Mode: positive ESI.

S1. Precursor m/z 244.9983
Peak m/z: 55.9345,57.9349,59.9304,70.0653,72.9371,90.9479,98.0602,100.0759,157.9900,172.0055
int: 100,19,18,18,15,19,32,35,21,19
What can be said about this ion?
Reads as iron adduct ion (FeC7H11NO5+). Energy setting: 80.

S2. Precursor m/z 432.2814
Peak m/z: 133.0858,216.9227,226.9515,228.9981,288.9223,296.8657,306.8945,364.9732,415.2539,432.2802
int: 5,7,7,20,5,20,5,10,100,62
ion: C6H13O3+,-,-,-,-,-,-,-,C18H39O10+ (loss of NH3),C18H42NO10+ precursor
What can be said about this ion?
[M+NH4]+ of C18H38O10; best candidate, uncertain: Nonaethylene glycol, OCCOCCOCCOCCOCCOCCOCCOCCOCCO. Class: Organooxygen compounds. This scan alone may not settle the call. Energy setting: 10.
Candidates for C18H38O10 [M+NH4]+, with the chance of each: Nonaethylene glycol, OCCOCCOCCOCCOCCOCCOCCOCCOCCO: 0.67; other: 0.33

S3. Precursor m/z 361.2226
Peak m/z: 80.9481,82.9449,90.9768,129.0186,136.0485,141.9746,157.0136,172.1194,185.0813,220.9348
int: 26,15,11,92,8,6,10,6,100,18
ion: -,-,-,C5H5O4+,-,-,C6H5O5+,-,C9H13O4+,-
Best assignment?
[M+H]+ of C18H32O7; best candidate, uncertain: Tributyl citrate, CCCCOC(=O)CC(O)(CC(=O)OCCCC)C(=O)OCCCC. This scan alone may not settle the call. Energy setting: 20.
Candidates for C18H32O7 [M+H]+, with the chance of each: Tributyl citrate, CCCCOC(=O)CC(O)(CC(=O)OCCCC)C(=O)OCCCC: 0.52; dibutyl 2-(1-butylperoxyethenyl)-2-hydroxybutanedioate, C=C(OOCCCC)C(O)(CC(=O)OCCCC)C(=O)OCCCC: 0.10; tris(2-methylpropyl) 2-hydroxypropane-1,2,3-tricarboxylate, CC(C)COC(=O)CC(O)(CC(=O)OCC(C)C)C(=O)OCC(C)C: 0.08; 5-hexoxy-3-hexoxycarbonyl-3-hydroxy-5-oxopentanoic acid, CCCCCCOC(=O)CC(O)(CC(=O)O)C(=O)OCCCCCC: 0.03; CCCCOC(=O)CC(O)(CC(=O)OCC(C)C)C(=O)OCC(C)C: 0.03; other: 0.24

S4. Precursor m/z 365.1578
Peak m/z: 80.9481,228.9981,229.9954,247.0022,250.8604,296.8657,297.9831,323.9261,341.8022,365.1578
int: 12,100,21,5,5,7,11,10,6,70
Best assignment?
Ion formula C14H30KO8+; adduct and structure open. This ion alone may not settle the call. Some main peaks are unassigned, so the spectrum may be mixed. Energy setting: 15.

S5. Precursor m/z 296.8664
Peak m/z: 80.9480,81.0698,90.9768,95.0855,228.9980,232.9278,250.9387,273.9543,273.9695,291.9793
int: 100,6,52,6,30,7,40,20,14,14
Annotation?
Reads as inorganic or metal-containing ion. Energy setting: 25.

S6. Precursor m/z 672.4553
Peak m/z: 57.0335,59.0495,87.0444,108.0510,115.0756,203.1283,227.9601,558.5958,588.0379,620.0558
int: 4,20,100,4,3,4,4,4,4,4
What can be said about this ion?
By mass alone: 87.0444 C4H7O2+, 59.0495 C3H7O+. Formula: undetermined. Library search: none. Energy setting: 25.

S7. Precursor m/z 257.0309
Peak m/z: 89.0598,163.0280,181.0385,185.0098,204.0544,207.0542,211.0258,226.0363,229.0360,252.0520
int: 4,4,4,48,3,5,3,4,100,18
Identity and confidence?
Reads as inorganic or metal-containing ion. This scan alone may not settle the call. Energy setting: 30.

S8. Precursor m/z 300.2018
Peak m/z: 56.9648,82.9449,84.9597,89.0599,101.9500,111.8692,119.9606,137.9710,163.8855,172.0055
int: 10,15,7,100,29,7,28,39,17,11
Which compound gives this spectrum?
[M+NH4]+ of C12H26O7; best candidate, uncertain: Hexaethylene glycol, OCCOCCOCCOCCOCCOCCO. Some main peaks are unassigned, so the spectrum may be mixed. Energy setting: 60.

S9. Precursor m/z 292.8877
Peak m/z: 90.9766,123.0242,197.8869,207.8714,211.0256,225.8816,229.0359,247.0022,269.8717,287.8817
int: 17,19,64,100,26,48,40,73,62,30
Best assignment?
Reads as inorganic or metal-containing ion. This scan alone may not settle the call. Energy setting: 25.

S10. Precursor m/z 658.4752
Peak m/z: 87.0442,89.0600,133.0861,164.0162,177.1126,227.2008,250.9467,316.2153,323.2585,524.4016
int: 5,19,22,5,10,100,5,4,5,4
ion: C4H7O2+,C4H9O2+,C6H13O3+,-,C8H17O4+,C14H27O2+,-,-,C20H35O3+,-
Which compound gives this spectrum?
C32H68NO12+; most likely C32H64O12 as [M+NH4]+. No structure assigned. This scan alone may not settle the call. Energy setting: 20.
Candidates for C32H64O12 [M+NH4]+, with the chance of each: CCCCCCCCCCCC(=O)OCCOCCOCCOCCOCCOCCOCCOCCOCCOCCO: 0.47; other: 0.53

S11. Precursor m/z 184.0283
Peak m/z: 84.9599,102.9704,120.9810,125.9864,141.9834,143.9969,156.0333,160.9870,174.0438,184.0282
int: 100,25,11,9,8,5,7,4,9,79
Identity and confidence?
Reads as inorganic or metal-containing ion. Energy setting: 15.

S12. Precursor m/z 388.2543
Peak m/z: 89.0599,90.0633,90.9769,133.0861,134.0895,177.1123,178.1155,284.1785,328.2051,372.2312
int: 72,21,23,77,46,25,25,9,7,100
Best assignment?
Ion formula C16H38NO9+; adduct and structure open. Some main peaks are unassigned, so the spectrum may be mixed. Energy setting: 20.

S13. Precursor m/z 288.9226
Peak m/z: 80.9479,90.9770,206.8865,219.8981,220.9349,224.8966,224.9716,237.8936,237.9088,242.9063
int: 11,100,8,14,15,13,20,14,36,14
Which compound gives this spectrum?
Reads as inorganic or metal-containing ion. Energy setting: 25.

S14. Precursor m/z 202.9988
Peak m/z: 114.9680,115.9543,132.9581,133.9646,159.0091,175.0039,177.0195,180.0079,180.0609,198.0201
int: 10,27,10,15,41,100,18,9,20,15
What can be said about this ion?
Reads as metal adduct ion. Energy setting: 25.

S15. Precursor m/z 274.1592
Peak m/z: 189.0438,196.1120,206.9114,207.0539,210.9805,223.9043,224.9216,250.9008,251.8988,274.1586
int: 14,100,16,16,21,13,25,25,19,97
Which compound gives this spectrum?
Precursor loses C6H6 to 196.1120. Formula: undetermined. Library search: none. Energy setting: 20.

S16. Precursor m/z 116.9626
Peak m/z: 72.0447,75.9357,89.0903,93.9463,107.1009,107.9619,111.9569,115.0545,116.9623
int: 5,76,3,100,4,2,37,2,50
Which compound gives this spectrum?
Reads as inorganic or metal-containing ion. Energy setting: 20.

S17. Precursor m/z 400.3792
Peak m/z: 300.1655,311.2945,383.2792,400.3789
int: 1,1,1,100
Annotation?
Ion formula C24H50NO3+; adduct and structure open. Energy setting: 10.

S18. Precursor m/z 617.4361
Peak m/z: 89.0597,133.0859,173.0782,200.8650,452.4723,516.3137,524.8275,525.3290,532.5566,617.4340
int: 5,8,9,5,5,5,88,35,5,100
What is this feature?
By mass alone: 133.0859 C6H13O3+, 89.0597 C4H9O2+. Formula: undetermined. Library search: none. Energy setting: 10.

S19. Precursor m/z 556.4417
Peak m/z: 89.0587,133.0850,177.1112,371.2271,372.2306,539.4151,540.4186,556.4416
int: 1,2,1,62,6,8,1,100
ion: -,-,-,C16H35O9+,-,C28H59O9+ (loss of NH3),-,C28H62NO9+ precursor
Annotation?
Tentatively Octaethylene glycol monododecyl ether, CCCCCCCCCCCCOCCOCCOCCOCCOCCOCCOCCOCCO or a related isomer (C28H58O9, [M+NH4]+). Class: Organooxygen compounds. Energy setting: 10.
Candidates for C28H58O9 [M+NH4]+, with the chance of each: Octaethylene glycol monododecyl ether, CCCCCCCCCCCCOCCOCCOCCOCCOCCOCCOCCOCCO: 0.70; other: 0.30

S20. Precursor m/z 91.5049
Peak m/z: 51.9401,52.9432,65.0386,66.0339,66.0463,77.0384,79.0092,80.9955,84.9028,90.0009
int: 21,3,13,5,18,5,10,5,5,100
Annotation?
Formula: undetermined. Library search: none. Energy setting: 15.

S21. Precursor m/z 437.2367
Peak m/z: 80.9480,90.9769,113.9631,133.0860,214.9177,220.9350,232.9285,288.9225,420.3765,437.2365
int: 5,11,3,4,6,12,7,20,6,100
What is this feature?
Ion formula C18H38NaO10+; adduct and structure open. This ion alone may not settle the call. Energy setting: 25.

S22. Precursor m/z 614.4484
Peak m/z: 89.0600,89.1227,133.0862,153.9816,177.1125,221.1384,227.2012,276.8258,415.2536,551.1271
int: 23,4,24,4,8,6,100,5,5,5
ion: C4H9O2+,-,C6H13O3+,-,C8H17O4+,C10H21O5+,C14H27O2+,-,C18H39O10+,-
What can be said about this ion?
Tentatively CCCCCCCCCCCC(=O)OCCOCCOCCOCCOCCOCCOCCOCCOCCO or a related isomer (C30H60O11, [M+NH4]+). Energy setting: 20.
Candidates for C30H60O11 [M+NH4]+, with the chance of each: CCCCCCCCCCCC(=O)OCCOCCOCCOCCOCCOCCOCCOCCOCCO: 0.70; other: 0.30

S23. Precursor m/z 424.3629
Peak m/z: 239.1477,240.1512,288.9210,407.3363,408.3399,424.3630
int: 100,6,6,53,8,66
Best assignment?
Precursor loses NH3 to 407.3363. Formula: undetermined. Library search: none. Energy setting: 10.

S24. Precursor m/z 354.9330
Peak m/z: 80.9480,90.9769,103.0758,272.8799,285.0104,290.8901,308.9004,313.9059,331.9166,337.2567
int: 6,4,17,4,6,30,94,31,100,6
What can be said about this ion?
Reads as inorganic or metal-containing ion. Energy setting: 15.

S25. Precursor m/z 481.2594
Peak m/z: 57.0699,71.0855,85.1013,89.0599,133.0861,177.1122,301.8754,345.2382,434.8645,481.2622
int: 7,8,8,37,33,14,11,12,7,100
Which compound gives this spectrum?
By mass alone: 133.0861 C6H13O3+, 89.0599 C4H9O2+, 85.1013 C6H13+, 71.0855 C5H11+, 57.0699 C4H9+. Ranked ion formulas (unconfirmed): C29H37O6+, score 0.18. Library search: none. Energy setting: 20.

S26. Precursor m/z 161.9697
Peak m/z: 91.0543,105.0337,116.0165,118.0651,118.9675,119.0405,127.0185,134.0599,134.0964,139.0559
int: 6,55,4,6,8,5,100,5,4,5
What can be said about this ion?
Formula: undetermined. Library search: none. Energy setting: 30.

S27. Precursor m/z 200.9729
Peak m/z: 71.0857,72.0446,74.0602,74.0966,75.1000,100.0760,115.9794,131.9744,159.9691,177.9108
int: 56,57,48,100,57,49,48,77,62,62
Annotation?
Formula: undetermined. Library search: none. Energy setting: 20.

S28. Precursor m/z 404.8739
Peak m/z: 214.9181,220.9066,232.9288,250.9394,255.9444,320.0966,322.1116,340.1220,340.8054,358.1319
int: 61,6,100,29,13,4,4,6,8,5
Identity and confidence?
Reads as inorganic or metal-containing ion. Energy setting: 25.

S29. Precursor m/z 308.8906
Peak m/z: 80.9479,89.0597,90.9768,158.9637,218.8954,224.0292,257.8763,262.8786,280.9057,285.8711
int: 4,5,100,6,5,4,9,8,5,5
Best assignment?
Reads as inorganic or metal-containing ion. Energy setting: 20.

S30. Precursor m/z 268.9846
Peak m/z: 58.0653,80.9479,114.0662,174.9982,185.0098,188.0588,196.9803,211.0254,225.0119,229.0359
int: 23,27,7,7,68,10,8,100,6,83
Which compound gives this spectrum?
By mass alone: 58.0653 C3H8N+. Formula: undetermined. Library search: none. Energy setting: 30.

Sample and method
Species named by the depositors: Homo sapiens
Data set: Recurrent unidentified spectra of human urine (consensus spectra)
